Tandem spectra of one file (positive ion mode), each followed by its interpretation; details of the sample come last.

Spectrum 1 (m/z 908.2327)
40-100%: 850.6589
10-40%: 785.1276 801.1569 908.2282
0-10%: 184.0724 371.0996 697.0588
Reads as siloxane background ion. A better scan would help confirm this. (p = 0.93). Observed at 8.0 min.

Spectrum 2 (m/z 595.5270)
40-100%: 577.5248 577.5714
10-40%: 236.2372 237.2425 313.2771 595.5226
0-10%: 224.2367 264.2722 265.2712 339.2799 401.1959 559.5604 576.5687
Best ion formula, uncertain: C37H71O5+. Some main peaks are unassigned, so the spectrum may be mixed. Observed at 8.1 min.

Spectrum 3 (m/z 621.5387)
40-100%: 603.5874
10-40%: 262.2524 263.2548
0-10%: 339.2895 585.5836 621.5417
Best ion formula, uncertain: C39H73O5+. Some main peaks are unassigned, so the spectrum may be mixed. Observed at 8.2 min.

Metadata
Study design: Serum from breast cancer patients was profiled by untargeted metabolomics and lipidomics before and after 3 months of aromatase inhibitor therapy. Half of the patients stopped treatment within 6 months because of arthralgia; the other half stayed on therapy for at least 24 months without significant arthralgia. The aim is to find the effects of therapy and profile changes linked to symptoms.
Sample: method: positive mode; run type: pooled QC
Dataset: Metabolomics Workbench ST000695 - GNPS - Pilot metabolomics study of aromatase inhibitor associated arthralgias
